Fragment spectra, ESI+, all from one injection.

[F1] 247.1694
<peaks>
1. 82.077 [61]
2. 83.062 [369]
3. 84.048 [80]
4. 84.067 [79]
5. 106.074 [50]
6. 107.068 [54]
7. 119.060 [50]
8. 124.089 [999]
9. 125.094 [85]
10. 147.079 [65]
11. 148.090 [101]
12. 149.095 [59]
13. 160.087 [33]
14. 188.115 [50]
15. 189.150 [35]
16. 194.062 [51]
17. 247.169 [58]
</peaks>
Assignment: Best ion formula, uncertain: C16H23O2+. RT 465 s.
Peak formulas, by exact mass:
  147.079 C10H11O+ loss of C6H12O
  149.095 C10H13O+ loss of C6H10O
  247.169 precursor

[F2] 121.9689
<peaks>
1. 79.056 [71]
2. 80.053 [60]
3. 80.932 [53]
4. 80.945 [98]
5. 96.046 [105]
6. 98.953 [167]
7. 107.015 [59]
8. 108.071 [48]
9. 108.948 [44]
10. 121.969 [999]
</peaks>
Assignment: Reads as inorganic or metal-containing ion. RT 423 s.

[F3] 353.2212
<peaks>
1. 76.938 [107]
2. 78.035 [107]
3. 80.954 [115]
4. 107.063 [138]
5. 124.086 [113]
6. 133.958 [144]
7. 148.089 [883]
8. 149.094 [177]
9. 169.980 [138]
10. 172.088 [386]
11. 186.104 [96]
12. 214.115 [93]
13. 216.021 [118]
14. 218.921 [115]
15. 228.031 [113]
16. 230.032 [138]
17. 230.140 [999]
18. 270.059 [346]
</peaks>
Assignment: Best ion formula, uncertain: C22H29N2O2+. A better scan would help confirm this. RT 556 s.
Peak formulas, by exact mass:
  78.035 C5H4N+

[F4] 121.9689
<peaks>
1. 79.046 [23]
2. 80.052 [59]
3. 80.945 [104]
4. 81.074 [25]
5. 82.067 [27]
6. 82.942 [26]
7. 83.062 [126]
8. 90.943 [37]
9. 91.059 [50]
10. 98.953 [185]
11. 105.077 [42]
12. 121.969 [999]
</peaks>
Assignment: Probably not a sample metabolite as such: iron adduct ion, FeC4H4N+. RT 520 s.

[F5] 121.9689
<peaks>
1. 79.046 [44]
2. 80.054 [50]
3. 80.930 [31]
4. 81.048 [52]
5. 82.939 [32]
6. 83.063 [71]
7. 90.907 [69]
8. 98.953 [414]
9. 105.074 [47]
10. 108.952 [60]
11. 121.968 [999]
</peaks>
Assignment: Reads as inorganic or metal-containing ion. RT 455 s.

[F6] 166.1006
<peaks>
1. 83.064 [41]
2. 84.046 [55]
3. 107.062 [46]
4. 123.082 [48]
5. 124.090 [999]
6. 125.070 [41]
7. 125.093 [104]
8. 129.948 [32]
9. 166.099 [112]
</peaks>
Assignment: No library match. No confident formula. Mass differences fit C2H2O to 124.090. RT 380 s.

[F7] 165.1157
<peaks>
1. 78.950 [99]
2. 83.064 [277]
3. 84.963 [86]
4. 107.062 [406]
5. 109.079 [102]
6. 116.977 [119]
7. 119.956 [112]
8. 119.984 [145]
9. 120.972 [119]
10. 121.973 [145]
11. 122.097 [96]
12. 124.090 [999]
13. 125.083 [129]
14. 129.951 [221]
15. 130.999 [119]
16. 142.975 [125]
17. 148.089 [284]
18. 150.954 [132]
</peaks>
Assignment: Best ion formula, uncertain: C8H13N4+. A better scan would help confirm this. Much of the strong signal is not assigned to this ion. RT 562 s.

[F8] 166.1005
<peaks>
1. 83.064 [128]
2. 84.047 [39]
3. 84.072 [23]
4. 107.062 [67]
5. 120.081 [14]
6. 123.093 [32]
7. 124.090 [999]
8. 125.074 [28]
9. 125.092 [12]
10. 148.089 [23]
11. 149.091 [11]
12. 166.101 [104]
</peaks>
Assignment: C8H12N3O+; most likely C8H11N3O as [M+H]+. No structure assigned. Much of the strong signal is not assigned to this ion. RT 544 s.

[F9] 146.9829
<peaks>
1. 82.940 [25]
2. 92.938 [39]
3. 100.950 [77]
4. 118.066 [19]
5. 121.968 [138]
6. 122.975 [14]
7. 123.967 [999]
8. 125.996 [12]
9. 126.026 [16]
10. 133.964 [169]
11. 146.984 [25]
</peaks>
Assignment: Reads as inorganic or metal-containing ion. RT 399 s.

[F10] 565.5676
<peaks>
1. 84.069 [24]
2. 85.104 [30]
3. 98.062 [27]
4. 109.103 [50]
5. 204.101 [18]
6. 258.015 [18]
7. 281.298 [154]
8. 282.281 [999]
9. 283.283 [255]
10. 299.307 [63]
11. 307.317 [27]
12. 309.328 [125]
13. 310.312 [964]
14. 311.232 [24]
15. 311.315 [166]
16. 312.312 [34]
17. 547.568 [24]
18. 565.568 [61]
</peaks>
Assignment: Likely N-[2-(hexadecanoylamino)ethyl]octadecanamide, CCCCCCCCCCCCCCCCCC(=O)NCCNC(=O)CCCCCCCCCCCCCCC or a close isomer (C36H72N2O2, [M+H]+). RT 435 s.
Peak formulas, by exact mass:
  109.103 C8H13+
  281.298 C18H37N2+
  282.281 C18H36NO+
  299.307 C18H39N2O+
  309.328 C20H41N2+
  310.312 C20H40NO+
  565.568 precursor
Possible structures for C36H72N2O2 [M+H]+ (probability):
  N-[2-(hexadecanoylamino)ethyl]octadecanamide, CCCCCCCCCCCCCCCCCC(=O)NCCNC(=O)CCCCCCCCCCCCCCC (0.71)
  not listed (0.29)

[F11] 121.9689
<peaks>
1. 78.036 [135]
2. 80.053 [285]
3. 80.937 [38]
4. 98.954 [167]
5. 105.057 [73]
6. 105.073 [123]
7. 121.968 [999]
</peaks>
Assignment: Reads as inorganic or metal-containing ion. A better scan would help confirm this. RT 392 s.

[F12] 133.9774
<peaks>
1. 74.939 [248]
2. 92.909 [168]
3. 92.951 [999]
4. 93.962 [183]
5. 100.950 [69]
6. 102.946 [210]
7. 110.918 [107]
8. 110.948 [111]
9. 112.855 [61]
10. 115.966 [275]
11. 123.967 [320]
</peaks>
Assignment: Reads as inorganic or metal-containing ion. RT 560 s.

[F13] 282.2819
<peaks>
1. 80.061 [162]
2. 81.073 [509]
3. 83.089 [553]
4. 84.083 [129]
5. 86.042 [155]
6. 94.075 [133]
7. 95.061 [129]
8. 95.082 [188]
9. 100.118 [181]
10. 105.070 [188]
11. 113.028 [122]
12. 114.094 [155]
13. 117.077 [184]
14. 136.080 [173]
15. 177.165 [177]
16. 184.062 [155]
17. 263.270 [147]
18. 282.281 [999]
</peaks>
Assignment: Best ion formula, uncertain: C18H36NO+. A better scan would help confirm this. Much of the strong signal is not assigned to this ion. RT 430 s.

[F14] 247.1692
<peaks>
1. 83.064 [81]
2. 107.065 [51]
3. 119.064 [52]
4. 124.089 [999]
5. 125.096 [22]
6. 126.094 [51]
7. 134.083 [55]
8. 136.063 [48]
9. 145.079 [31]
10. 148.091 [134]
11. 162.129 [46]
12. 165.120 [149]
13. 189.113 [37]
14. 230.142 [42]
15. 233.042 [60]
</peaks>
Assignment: Best ion formula, uncertain: C16H23O2+. A better scan would help confirm this. RT 497 s.

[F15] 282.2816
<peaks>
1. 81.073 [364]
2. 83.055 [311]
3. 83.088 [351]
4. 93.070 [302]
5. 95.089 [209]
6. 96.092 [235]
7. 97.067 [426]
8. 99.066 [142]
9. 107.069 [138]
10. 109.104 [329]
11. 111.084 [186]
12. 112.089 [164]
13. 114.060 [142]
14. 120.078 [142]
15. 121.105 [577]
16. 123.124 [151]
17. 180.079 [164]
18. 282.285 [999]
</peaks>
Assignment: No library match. No confident formula. RT 459 s.

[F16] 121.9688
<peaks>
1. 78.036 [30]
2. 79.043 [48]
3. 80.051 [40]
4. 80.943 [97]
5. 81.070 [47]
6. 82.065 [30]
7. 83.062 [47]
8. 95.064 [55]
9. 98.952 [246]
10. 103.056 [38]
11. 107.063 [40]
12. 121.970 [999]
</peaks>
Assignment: Probably not a sample metabolite as such: iron adduct ion, FeC4H4N+. RT 486 s.

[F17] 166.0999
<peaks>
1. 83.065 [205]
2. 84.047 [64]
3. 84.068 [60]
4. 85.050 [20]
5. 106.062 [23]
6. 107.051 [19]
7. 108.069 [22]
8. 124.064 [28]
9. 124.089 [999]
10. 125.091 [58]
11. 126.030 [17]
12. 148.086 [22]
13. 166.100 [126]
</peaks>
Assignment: C8H12N3O+; most likely C8H11N3O as [M+H]+. No structure assigned. RT 412 s.

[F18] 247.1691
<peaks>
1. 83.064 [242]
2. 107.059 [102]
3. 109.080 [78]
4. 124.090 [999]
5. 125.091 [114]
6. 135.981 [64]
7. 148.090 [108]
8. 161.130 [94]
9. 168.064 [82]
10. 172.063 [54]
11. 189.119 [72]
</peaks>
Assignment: Best ion formula, uncertain: C12H19N6+. A better scan would help confirm this. Much of the strong signal is not assigned to this ion. RT 367 s.

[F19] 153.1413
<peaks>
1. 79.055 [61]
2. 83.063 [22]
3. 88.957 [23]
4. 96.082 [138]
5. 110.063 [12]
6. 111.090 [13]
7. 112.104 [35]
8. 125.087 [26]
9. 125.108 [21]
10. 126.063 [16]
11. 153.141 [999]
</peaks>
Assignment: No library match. No confident formula. RT 484 s.

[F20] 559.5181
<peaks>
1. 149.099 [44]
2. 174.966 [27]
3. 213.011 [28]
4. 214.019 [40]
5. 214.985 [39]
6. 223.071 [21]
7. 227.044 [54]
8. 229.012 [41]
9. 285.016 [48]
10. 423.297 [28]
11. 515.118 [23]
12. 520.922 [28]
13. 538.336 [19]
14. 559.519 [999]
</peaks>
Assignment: Composition C34H68N2NaO2+; not identified further. Another ion of the same compound would help confirm this. RT 398 s.

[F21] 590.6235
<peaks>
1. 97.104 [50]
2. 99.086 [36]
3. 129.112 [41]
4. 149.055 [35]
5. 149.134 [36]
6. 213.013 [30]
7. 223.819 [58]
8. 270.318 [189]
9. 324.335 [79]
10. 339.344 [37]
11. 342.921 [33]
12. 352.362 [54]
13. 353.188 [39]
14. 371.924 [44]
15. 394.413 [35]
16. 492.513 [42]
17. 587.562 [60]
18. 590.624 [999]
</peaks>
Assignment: Best ion formula, uncertain: C40H80NO+. RT 471 s.

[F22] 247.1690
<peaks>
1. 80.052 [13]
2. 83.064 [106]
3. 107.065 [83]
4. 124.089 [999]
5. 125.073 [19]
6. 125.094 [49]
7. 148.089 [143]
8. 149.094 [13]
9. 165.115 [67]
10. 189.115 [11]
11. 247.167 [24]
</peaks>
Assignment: The ion at 124.089 would be the monomer if this is a proton-bound dimer. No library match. Candidate ion formulas, none certain: C16H23O2+, score 0.49. RT 553 s.

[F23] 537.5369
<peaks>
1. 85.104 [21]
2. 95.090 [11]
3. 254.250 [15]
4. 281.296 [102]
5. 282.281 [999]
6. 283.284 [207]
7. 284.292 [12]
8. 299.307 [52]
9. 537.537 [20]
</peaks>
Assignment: [M+H]+ of C34H68N2O2; a weak lead is N-[2-(hexadecanoylamino)ethyl]hexadecanamide, CCCCCCCCCCCCCCCC(=O)NCCNC(=O)CCCCCCCCCCCCCCC or something close to it. Likely class: Fatty Acyls. RT 398 s.
Peak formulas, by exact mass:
  281.296 C18H37N2+
  282.281 C18H36NO+
  299.307 C18H39N2O+
  537.537 precursor
Possible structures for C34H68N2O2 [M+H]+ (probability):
  N-[2-(hexadecanoylamino)ethyl]hexadecanamide, CCCCCCCCCCCCCCCC(=O)NCCNC(=O)CCCCCCCCCCCCCCC (0.68)
  not listed (0.32)

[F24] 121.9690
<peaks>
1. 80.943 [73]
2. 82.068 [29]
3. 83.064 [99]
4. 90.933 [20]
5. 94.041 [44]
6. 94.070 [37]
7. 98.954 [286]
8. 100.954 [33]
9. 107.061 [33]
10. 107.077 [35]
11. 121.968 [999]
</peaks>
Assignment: Reads as inorganic or metal-containing ion. RT 552 s.

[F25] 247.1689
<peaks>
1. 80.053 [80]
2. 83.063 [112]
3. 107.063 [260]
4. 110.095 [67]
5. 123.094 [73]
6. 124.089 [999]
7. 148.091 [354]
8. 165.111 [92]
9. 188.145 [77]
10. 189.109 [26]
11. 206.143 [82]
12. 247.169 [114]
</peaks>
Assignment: Best ion formula, uncertain: C12H19N6+. A better scan would help confirm this. RT 399 s.
Peak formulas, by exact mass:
  110.095 C7H12N+ loss of C5H7N5
  123.094 C7H11N2+ loss of C5H8N4
  124.089 C6H10N3+ loss of C6H9N3
  247.169 precursor

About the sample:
Acquired on: maXis
Run type: blank
Dataset: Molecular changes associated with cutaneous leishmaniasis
Tags: Leishmania major, cutaneous leishmaniasis, footpads, cell culture, parasite
